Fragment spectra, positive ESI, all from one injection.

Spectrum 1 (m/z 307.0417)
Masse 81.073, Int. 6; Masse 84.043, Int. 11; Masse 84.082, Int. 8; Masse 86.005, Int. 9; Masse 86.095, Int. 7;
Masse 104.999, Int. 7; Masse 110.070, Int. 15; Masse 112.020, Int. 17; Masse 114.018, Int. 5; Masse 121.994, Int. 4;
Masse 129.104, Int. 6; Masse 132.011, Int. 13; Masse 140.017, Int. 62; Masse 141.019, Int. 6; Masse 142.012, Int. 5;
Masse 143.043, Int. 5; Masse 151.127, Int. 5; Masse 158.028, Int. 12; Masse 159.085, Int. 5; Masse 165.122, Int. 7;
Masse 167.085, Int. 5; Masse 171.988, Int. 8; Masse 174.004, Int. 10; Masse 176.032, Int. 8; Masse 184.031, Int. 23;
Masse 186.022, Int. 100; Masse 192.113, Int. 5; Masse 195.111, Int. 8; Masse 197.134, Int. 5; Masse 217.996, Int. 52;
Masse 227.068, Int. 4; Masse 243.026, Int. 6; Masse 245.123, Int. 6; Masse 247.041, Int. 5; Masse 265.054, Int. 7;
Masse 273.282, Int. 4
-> Ion C10H15N2O5S2+, likely [M+H]+ of C10H14N2O5S2; structure open. This scan alone may not settle the call. Estimated probability 0.71. Elutes at 1.5 min.

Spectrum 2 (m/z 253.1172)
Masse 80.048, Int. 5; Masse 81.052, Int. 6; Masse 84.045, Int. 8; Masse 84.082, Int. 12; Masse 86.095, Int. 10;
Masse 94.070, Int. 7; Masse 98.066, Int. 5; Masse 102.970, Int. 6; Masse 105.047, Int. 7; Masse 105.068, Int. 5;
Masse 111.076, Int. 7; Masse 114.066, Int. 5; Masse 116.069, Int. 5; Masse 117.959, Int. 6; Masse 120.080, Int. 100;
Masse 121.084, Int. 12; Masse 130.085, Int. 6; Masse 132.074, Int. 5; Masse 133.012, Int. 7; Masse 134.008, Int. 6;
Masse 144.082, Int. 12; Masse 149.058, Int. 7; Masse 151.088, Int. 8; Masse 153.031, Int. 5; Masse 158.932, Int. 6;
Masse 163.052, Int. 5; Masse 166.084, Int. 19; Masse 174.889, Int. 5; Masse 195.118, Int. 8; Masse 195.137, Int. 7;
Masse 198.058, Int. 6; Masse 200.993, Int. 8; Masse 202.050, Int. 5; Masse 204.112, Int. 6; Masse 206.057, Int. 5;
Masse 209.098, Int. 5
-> [M+H]+ of C12H16N2O4; a weak lead is Ser-phe, NC(CO)C(=O)NC(Cc1ccccc1)C(=O)O or something close to it. This scan alone may not settle the call. Estimated probability 0.52. Elutes at 1.7 min.
Structure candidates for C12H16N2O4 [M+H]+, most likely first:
  0.13 Ser-phe, NC(CO)C(=O)NC(Cc1ccccc1)C(=O)O
  0.87 none of these

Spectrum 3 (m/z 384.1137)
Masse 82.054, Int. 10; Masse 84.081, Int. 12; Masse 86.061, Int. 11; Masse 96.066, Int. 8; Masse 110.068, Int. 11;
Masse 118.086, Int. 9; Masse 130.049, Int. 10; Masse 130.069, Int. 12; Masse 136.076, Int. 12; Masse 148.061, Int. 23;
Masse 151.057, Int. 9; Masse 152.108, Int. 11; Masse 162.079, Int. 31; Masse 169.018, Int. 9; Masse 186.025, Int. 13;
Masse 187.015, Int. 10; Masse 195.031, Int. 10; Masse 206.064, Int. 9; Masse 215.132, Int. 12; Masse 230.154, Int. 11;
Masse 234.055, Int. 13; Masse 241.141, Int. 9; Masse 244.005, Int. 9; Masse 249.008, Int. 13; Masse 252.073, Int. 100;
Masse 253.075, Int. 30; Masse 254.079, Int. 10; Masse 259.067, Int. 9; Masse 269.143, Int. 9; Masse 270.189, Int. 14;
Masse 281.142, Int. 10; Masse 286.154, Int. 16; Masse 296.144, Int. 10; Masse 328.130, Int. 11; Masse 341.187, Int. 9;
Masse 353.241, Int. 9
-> Mass differences fit C5H8O4 to 252.073. [M+H]+ of C14H17N5O8; probably S-N6-succinyladenosine, O=C(O)CC(Nc1ncnc2c1ncn2C1OC(CO)C(O)C1O)C(=O)O or a near isomer. Estimated probability 0.74. Elutes at 1.8 min.
Structure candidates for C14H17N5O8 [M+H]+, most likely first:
  0.45 S-N6-succinyladenosine, O=C(O)CC(Nc1ncnc2c1ncn2C1OC(CO)C(O)C1O)C(=O)O
  0.55 none of these

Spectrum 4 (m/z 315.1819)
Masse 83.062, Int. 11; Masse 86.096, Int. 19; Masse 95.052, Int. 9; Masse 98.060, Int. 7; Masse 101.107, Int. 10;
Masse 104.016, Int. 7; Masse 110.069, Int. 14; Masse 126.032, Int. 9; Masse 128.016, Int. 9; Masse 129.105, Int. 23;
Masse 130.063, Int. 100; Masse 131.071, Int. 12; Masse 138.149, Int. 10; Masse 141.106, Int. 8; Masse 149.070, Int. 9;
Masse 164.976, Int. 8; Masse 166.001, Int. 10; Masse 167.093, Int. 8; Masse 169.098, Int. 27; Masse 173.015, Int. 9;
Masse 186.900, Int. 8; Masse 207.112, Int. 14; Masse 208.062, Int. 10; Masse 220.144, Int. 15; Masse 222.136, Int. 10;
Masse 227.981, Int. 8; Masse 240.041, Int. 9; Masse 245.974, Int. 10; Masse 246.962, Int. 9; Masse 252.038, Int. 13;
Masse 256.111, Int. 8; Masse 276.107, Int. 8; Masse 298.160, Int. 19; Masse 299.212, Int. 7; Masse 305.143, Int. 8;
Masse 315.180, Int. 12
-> Ion formula probably C17H23N4O2+. This scan alone may not settle the call. Some main peaks are unassigned, so the spectrum may be mixed. Elutes at 1.7 min.

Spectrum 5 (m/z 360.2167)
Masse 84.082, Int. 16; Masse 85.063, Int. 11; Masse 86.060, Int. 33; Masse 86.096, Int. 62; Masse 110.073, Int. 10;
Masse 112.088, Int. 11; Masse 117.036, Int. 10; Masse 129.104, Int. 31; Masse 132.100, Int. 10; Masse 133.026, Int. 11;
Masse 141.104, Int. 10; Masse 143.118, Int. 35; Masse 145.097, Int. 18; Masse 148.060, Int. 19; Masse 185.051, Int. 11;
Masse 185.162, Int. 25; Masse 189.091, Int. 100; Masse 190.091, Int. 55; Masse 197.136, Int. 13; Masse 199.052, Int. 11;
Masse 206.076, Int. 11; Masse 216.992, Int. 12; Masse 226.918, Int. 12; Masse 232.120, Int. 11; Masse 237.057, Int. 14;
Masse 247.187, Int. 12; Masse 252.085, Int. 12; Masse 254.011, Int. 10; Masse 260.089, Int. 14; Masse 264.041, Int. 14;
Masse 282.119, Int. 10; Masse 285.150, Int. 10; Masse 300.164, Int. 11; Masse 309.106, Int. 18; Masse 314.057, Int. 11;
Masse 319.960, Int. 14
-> Ion formula probably C21H30NO4+. Some main peaks are unassigned, so the spectrum may be mixed. Elutes at 1.6 min.

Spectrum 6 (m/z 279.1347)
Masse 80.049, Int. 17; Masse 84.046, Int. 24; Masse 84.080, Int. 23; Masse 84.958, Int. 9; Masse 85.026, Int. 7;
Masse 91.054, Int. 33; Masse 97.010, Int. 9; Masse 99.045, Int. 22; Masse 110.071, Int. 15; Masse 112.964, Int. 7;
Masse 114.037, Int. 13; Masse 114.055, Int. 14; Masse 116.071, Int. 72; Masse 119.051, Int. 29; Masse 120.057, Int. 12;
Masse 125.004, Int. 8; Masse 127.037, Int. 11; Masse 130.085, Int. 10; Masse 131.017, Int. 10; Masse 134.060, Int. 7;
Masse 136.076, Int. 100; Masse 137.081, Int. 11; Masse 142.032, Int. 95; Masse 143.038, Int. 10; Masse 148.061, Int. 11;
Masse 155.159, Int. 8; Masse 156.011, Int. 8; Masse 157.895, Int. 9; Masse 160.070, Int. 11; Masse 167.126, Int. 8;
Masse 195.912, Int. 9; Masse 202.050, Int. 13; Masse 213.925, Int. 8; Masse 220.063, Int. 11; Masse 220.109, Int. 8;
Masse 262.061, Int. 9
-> Ion formula probably C14H19N2O4+. Class: Carboxylic acids and derivatives. Estimated probability 0.57. Elutes at 1.7 min.
Structure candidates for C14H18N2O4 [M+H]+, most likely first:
  0.23 tyrosyl-proline, NC(Cc1ccc(O)cc1)C(=O)N1CCCC1C(=O)O
  0.77 none of these

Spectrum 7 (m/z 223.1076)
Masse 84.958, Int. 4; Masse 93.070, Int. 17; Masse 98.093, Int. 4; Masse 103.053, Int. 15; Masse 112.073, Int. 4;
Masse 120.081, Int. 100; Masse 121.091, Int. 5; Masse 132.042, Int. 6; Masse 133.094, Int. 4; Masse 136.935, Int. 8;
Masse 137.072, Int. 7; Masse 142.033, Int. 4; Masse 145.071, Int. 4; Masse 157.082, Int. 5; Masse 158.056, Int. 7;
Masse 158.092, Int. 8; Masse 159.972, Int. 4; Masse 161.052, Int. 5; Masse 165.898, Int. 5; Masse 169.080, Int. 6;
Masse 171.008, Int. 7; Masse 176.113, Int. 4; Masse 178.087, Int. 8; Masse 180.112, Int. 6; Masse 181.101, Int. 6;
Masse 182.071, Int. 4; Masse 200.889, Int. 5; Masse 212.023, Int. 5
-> Ion C11H15N2O3+, likely [M+H]+ of C11H14N2O3; structure open. Class: Carboxylic acids and derivatives. Estimated probability 0.82. Elutes at 1.4 min.

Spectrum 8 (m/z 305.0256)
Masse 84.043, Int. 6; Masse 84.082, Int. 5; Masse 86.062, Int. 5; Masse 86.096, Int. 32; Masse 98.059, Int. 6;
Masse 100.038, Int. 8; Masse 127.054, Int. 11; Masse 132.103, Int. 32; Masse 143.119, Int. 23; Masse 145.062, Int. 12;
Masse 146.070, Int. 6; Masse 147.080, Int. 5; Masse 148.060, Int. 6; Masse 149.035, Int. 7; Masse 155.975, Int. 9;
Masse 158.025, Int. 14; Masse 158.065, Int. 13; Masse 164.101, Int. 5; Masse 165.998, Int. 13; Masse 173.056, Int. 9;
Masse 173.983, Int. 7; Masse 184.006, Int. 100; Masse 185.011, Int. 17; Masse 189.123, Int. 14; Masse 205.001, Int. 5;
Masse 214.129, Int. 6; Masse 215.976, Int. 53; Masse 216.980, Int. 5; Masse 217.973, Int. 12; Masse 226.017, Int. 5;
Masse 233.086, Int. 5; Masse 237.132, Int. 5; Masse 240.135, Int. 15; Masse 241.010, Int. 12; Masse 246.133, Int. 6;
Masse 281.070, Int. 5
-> Mass differences fit CH2O2 + H2O to 241.010. Tentatively 2-[(4-sulfamoylbenzoyl)amino]-3-sulfanylpropanoic acid, NS(=O)(=O)c1ccc(C(=O)NC(CS)C(=O)O)cc1 (C10H12N2O5S2, [M+H]+). Elutes at 1.9 min.

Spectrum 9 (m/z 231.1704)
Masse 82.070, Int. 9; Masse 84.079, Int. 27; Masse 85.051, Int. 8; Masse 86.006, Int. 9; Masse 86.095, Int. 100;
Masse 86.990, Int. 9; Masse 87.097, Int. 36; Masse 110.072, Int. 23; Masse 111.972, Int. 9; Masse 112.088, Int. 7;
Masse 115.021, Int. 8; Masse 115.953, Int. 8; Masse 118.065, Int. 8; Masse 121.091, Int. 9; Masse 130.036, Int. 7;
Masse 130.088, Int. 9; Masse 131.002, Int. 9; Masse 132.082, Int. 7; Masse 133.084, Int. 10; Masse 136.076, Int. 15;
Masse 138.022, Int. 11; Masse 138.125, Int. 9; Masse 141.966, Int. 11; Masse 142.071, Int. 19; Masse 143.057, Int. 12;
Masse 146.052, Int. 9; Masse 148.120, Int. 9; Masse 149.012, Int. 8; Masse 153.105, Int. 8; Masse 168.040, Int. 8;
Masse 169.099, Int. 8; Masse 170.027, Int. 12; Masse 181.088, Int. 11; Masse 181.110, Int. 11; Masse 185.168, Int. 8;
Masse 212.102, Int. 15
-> Ion formula probably C11H23N2O3+. Elutes at 1.6 min.

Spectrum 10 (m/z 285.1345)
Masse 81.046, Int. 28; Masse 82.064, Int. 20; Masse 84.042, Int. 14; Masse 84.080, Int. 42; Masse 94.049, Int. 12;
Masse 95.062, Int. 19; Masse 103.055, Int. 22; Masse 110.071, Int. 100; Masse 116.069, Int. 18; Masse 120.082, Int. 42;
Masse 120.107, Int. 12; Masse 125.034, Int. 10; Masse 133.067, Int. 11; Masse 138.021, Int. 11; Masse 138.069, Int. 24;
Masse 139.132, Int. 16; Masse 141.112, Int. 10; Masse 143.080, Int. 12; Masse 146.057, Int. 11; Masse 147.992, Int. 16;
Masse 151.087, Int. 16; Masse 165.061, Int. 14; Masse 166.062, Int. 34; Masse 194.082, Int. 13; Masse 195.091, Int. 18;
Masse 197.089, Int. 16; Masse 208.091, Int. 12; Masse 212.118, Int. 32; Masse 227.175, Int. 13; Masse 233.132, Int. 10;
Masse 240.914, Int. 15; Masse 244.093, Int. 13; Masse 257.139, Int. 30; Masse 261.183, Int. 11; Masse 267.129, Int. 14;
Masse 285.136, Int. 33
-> Mass differences fit CO to 257.139. Ion C15H17N4O2+, likely [M+H]+ of C15H16N4O2; structure open. Class: Carboxylic acids and derivatives. Estimated probability 0.74. Elutes at 1.9 min.
Structure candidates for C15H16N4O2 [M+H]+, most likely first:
  0.39 CYCLO(-HIS-PHE), O=C1NC(Cc2cnc[nH]2)C(=O)NC1Cc1ccccc1
  0.61 none of these

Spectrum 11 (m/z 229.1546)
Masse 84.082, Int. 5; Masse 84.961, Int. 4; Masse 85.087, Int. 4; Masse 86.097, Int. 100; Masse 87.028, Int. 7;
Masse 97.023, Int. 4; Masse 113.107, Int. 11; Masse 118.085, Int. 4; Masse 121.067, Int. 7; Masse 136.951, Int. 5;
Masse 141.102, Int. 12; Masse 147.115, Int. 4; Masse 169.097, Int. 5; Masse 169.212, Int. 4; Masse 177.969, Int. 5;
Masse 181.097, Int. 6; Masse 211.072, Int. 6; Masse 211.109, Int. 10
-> Ion C11H21N2O3+, likely [M+H]+ of C11H20N2O3; structure open. Class: Carboxylic acids and derivatives. Estimated probability 0.78. Elutes at 1.6 min.

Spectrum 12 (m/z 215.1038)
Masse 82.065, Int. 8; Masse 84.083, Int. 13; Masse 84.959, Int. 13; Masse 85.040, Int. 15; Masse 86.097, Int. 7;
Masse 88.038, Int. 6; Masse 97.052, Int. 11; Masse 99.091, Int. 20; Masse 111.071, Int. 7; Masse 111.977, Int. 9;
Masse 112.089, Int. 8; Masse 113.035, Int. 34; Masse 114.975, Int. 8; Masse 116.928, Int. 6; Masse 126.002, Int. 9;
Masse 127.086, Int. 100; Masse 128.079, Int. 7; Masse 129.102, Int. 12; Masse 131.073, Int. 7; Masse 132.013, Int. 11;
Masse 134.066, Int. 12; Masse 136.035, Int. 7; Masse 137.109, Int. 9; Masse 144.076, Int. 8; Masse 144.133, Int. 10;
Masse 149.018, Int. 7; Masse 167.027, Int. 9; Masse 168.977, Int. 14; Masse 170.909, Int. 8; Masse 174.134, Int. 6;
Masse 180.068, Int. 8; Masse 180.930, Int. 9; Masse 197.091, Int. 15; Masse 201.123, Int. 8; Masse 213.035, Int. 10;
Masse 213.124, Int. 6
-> Mass differences fit C3H2O3 to 129.102. Ion C9H15N2O4+, likely [M+H]+ of C9H14N2O4; structure open. This scan alone may not settle the call. Estimated probability 0.91. Elutes at 1.4 min.
Structure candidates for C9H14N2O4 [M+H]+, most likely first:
  0.23 Cairomycin A, CC(C)C1NC(=O)C(CC(=O)O)NC1=O
  0.03 2-(3,6-dioxo-5-propylpiperazin-2-yl)acetic acid, CCCC1NC(=O)C(CC(=O)O)NC1=O
  0.74 none of these

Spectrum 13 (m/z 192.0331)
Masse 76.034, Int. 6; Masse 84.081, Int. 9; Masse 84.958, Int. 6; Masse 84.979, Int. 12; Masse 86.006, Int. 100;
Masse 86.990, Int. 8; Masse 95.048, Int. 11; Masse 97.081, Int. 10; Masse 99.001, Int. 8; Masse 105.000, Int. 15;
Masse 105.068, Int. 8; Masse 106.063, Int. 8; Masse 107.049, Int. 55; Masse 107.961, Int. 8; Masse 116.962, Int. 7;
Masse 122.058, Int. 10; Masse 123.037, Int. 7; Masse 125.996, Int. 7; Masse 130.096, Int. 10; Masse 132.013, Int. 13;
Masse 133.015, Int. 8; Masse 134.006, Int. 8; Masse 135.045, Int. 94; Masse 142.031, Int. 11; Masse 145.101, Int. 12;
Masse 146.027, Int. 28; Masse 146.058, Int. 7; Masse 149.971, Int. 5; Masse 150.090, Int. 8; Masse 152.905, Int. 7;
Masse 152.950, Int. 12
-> Mass differences fit CH2O2 to 146.027, C2H4O2 to 132.013. Ion formula probably C6H10NO4S+. Elutes at 1.5 min.

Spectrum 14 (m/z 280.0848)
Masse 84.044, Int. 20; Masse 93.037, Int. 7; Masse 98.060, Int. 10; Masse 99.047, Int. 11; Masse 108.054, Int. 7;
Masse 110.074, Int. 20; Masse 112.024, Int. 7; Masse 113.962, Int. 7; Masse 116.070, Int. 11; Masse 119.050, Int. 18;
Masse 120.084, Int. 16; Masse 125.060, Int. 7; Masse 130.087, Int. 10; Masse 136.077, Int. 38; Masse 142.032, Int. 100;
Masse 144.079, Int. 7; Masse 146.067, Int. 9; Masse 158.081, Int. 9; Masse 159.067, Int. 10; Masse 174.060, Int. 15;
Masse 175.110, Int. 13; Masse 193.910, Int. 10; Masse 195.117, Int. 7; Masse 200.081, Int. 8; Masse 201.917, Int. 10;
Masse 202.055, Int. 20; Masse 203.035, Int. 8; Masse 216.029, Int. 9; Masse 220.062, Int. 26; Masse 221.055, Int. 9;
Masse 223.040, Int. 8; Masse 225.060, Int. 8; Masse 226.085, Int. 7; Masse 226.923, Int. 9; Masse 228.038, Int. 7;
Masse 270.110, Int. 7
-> Ion C10H18NO6S+, likely [M+H]+ of C10H17NO6S; structure open. Class: Carboxylic acids and derivatives. This scan alone may not settle the call. Estimated probability 0.92. Elutes at 1.6 min.
Structure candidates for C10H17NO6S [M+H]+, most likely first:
  0.19 COC(=O)CCC(NC(CS)C(=O)O)C(=O)OC (in silico)
  0.03 O=C(O)CCCC(NC(CCS)C(=O)O)C(=O)O
  0.78 none of these

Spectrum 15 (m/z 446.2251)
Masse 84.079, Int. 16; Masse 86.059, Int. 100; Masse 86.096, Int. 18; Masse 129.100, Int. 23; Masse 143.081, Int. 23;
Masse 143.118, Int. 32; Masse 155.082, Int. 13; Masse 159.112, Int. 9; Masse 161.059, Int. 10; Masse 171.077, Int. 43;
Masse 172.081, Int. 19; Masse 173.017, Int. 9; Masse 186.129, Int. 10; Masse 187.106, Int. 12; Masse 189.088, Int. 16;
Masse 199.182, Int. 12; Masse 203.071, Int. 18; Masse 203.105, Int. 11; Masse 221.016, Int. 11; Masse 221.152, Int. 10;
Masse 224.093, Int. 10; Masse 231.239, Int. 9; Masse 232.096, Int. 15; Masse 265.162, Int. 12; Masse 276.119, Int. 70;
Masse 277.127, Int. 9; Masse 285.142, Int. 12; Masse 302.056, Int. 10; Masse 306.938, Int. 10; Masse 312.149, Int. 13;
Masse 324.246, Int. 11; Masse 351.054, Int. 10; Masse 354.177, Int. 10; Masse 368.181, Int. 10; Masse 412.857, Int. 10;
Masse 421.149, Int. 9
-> Ion C18H32N5O8+, likely [M+H]+ of C18H31N5O8; structure open. This scan alone may not settle the call. Estimated probability 0.89. Elutes at 1.6 min.

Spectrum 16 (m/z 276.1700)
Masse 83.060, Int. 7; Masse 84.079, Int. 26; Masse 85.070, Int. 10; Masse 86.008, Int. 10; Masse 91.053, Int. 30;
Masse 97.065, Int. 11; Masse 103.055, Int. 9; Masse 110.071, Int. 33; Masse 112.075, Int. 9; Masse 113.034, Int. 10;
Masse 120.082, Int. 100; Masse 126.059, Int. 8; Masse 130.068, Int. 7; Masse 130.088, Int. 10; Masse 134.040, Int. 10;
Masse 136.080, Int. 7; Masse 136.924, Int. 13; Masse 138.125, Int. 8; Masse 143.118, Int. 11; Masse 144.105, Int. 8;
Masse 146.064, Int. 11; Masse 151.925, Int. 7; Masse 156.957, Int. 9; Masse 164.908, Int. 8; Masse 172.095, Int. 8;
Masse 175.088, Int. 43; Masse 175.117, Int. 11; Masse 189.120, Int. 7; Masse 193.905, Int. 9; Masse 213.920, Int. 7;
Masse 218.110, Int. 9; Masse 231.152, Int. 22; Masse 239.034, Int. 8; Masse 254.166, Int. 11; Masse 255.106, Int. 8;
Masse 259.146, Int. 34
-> Ion formula probably C15H22N3O2+. This scan alone may not settle the call. Elutes at 1.5 min.

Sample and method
MS platform: maXis
Study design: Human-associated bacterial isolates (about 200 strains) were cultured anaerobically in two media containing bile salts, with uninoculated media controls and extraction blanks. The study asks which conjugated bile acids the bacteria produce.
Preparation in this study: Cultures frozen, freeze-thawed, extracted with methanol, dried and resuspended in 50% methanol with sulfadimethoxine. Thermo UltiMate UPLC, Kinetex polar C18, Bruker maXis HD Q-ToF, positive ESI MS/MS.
Run details: medium: fecal culture medium with bile salts; time: 72 h anaerobic incubation; run type: medium control; strain: Bacteroides sp. 4_1_36; method: polar C18 reverse phase, positive ESI, maXis Q-ToF; extract: methanol
Study: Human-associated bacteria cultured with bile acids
